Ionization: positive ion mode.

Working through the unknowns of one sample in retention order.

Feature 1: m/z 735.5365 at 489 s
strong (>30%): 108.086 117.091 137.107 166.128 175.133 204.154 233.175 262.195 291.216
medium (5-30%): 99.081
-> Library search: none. No confident formula. Fragments with one fitting formula: 137.107 C8H13N2+, 117.091 C6H13O2+, 99.081 C6H11O+.

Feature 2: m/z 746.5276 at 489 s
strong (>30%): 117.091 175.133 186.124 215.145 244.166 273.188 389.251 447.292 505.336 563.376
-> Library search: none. No confident formula. Fragments with one fitting formula: 117.091 C6H13O2+.

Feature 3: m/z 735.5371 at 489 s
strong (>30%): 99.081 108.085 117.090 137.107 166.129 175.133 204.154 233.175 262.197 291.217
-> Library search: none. No confident formula. Fragments with one fitting formula: 137.107 C8H13N2+, 99.081 C6H11O+.

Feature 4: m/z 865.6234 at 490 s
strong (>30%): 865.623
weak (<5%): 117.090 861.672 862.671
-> Best ion formula, uncertain: C44H90NaO14+. This ion alone may not settle the call.

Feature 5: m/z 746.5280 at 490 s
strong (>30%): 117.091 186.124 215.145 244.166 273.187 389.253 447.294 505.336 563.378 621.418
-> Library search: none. No confident formula. Fragments with one fitting formula: 117.091 C6H13O2+.

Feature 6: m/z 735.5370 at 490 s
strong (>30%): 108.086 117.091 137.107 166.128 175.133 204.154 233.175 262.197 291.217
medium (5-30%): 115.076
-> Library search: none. No confident formula. Fragments with one fitting formula: 137.107 C8H13N2+, 117.091 C6H13O2+, 115.076 C6H11O2+.

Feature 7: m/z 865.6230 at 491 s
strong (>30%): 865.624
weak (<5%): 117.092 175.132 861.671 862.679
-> Best ion formula, uncertain: C44H90NaO14+. This ion alone may not settle the call.

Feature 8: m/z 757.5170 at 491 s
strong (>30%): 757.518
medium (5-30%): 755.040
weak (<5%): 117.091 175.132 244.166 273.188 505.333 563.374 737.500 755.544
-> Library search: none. No confident formula. Fragments with one fitting formula: 117.091 C6H13O2+.

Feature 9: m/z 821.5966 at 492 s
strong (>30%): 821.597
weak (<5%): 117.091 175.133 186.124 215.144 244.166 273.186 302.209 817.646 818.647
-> Best ion formula, uncertain: C42H86NaO13+. This ion alone may not settle the call.

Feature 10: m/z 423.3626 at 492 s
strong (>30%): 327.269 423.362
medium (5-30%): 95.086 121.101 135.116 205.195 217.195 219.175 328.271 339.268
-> C30H47O+; most likely C30H46O as [M+H]+. No structure assigned.
Peak formulas, by exact mass: 95.086: C7H11+ | 121.101: C9H13+ | 135.116: C10H15+ | 205.195: C15H25+ | 217.195: C16H25+ | 219.175: C15H23O+ | 327.269: C23H35O+ (loss of C7H12) | 339.268: C24H35O+ (loss of C6H12) | 423.362: C30H47O+ precursor

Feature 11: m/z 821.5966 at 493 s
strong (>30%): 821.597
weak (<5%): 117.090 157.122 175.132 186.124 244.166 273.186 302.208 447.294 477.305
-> Best ion formula, uncertain: C42H86NaO13+. This ion alone may not settle the call.
Peak formulas, by exact mass: 117.090: C6H13O2+ | 157.122: C9H17O2+ | 175.132: C9H19O3+ | 821.597: C42H86NaO13+ precursor

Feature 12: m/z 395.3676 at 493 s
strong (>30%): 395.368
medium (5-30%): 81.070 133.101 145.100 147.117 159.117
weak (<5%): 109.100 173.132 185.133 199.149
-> Best ion formula, uncertain: C29H47+.
Ranked candidates: Ikshusterol, CCC(CCC(C)C1CCC2C3C(O)C=C4CC(O)CCC4(C)C3CCC12C)C(C)C as [M+H-2H2O]+, p=0.19 | Stigmast-4-ene-3,6-diol, CCC(CCC(C)C1CCC2C3CC(O)C4=CC(O)CCC4(C)C3CCC12C)C(C)C as [M+H-2H2O]+, p=0.04 | CCC(CCC(C)C1CCC2C3C=CC4=CC=CCC4(C)C3CCC12C)C(C)C as [M+H]+, p=0.04 | something else, p=0.73
Peak formulas, by exact mass: 81.070: C6H9+ | 109.100: C8H13+ | 133.101: C10H13+ | 145.100: C11H13+ | 147.117: C11H15+ | 159.117: C12H15+ | 173.132: C13H17+ | 185.133: C14H17+ | 395.368: C29H47+ precursor

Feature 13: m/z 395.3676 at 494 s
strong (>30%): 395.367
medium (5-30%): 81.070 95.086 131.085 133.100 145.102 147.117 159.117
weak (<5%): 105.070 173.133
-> Best ion formula, uncertain: C29H47+. Likely class: Steroids and steroid derivatives.
Ranked candidates: Ikshusterol, CCC(CCC(C)C1CCC2C3C(O)C=C4CC(O)CCC4(C)C3CCC12C)C(C)C as [M+H-2H2O]+, p=0.19 | Stigmast-4-ene-3,6-diol, CCC(CCC(C)C1CCC2C3CC(O)C4=CC(O)CCC4(C)C3CCC12C)C(C)C as [M+H-2H2O]+, p=0.04 | CCC(CCC(C)C1CCC2C3C=CC4=CC=CCC4(C)C3CCC12C)C(C)C as [M+H]+, p=0.04 | something else, p=0.73
Peak formulas, by exact mass: 81.070: C6H9+ | 95.086: C7H11+ | 105.070: C8H9+ | 131.085: C10H11+ | 133.100: C10H13+ | 145.102: C11H13+ | 147.117: C11H15+ | 159.117: C12H15+ | 395.367: C29H47+ precursor

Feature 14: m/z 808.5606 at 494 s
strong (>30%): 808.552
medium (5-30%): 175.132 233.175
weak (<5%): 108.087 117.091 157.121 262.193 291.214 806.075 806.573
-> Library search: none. No confident formula. Fragments with one fitting formula: 117.091 C6H13O2+.

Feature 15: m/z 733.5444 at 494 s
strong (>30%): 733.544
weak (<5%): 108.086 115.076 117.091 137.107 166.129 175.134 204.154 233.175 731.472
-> The ion is C38H78NaO11+. This ion alone may not settle the call.

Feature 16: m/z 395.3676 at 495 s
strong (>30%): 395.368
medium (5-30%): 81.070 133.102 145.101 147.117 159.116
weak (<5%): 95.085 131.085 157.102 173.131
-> Best ion formula, uncertain: C29H47+. Likely class: Steroids and steroid derivatives.
Ranked candidates: Ikshusterol, CCC(CCC(C)C1CCC2C3C(O)C=C4CC(O)CCC4(C)C3CCC12C)C(C)C as [M+H-2H2O]+, p=0.19 | Stigmast-4-ene-3,6-diol, CCC(CCC(C)C1CCC2C3CC(O)C4=CC(O)CCC4(C)C3CCC12C)C(C)C as [M+H-2H2O]+, p=0.04 | CCC(CCC(C)C1CCC2C3C=CC4=CC=CCC4(C)C3CCC12C)C(C)C as [M+H]+, p=0.04 | something else, p=0.73
Peak formulas, by exact mass: 81.070: C6H9+ | 95.085: C7H11+ | 131.085: C10H11+ | 133.102: C10H13+ | 145.101: C11H13+ | 147.117: C11H15+ | 157.102: C12H13+ | 159.116: C12H15+ | 173.131: C13H17+ | 395.368: C29H47+ precursor

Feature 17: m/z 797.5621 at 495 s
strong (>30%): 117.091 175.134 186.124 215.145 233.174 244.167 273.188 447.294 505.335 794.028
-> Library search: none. No confident formula. Fragments with one fitting formula: 117.091 C6H13O2+.

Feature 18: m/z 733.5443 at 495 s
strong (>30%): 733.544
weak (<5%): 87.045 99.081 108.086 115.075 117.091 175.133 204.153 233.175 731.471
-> [M+Na]+ of C38H78O11; a weak lead is CCCCCCCCCCCCCCCCCCOCCOCCOCCOCCOCCOCCOCCOCCOCCOCCO or something close to it. This ion alone may not settle the call.
Peak formulas, by exact mass: 99.081: C6H11O+ | 115.075: C6H11O2+ | 117.091: C6H13O2+ | 175.133: C9H19O3+ | 233.175: C12H25O4+ | 733.544: C38H78NaO11+ precursor

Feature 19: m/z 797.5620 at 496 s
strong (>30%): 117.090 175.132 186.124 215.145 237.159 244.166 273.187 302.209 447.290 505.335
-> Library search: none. No confident formula.

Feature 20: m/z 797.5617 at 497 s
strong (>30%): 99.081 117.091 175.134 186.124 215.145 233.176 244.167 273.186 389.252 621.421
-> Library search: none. No confident formula. Fragments with one fitting formula: 117.091 C6H13O2+, 99.081 C6H11O+.

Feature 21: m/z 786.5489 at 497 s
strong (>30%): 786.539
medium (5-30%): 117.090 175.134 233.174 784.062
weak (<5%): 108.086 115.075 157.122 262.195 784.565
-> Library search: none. No confident formula. Fragments with one fitting formula: 115.075 C6H11O2+.

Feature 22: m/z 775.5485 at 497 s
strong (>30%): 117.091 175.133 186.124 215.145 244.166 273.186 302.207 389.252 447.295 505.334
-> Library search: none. No confident formula. Fragments with one fitting formula: 117.091 C6H13O2+.

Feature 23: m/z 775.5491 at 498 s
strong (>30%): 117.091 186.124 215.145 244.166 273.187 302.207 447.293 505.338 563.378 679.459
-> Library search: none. No confident formula. Fragments with one fitting formula: 117.091 C6H13O2+.

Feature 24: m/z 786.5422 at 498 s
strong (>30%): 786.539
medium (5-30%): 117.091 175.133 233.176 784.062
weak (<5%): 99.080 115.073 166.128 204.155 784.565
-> Best ion formula, uncertain: C46H77NO7P+. A better scan would help confirm this.

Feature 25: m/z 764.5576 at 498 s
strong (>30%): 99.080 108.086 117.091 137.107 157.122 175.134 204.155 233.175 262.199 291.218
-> Tentatively the lipid PC O-36:6 (C44H78NO7P, [M+H]+). A better scan would help confirm this.
Peak formulas, by exact mass: 99.080: C6H11O+ | 117.091: C6H13O2+ | 157.122: C9H17O2+ | 175.134: C9H19O3+ | 233.175: C12H25O4+ | 291.218: C18H29NO2+•

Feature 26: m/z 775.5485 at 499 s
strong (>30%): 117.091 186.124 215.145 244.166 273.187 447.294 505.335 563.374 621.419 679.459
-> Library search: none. No confident formula. Fragments with one fitting formula: 117.091 C6H13O2+.

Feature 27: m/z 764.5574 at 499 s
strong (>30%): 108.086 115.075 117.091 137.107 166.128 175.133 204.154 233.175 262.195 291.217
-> Tentatively the lipid PC O-36:6 (C44H78NO7P, [M+H]+). A better scan would help confirm this.
Peak formulas, by exact mass: 115.075: C6H11O2+ | 117.091: C6H13O2+ | 175.133: C9H19O3+ | 233.175: C12H25O4+

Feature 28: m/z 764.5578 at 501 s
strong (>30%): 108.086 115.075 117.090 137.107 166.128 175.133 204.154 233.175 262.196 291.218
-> Tentatively the lipid PC O-36:6 (C44H78NO7P, [M+H]+). A better scan would help confirm this.
Peak formulas, by exact mass: 115.075: C6H11O2+ | 117.090: C6H13O2+ | 175.133: C9H19O3+ | 233.175: C12H25O4+

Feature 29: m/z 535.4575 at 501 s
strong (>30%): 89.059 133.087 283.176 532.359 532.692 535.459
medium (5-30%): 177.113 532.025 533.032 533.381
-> C30H63O7+; most likely C30H62O7 as [M+H]+. No structure assigned.

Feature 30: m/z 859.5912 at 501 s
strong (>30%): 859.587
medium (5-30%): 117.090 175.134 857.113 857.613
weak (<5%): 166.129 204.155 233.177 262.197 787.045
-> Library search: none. No confident formula.

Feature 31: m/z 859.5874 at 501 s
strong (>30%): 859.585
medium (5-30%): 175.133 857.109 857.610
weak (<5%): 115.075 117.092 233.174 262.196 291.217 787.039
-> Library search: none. No confident formula. Fragments with one fitting formula: 115.075 C6H11O2+.

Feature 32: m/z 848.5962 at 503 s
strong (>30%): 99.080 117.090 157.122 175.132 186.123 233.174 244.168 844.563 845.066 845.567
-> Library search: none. No confident formula. Fragments with one fitting formula: 157.122 C9H17O2+, 99.080 C6H11O+.

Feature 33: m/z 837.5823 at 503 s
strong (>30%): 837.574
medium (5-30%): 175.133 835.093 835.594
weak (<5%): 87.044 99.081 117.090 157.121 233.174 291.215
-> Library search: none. No confident formula. Fragments with one fitting formula: 99.081 C6H11O+, 87.044 C4H7O2+.

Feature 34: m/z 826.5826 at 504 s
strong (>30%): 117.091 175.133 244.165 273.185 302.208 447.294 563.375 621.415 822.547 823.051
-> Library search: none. No confident formula. Fragments with one fitting formula: 117.091 C6H13O2+.
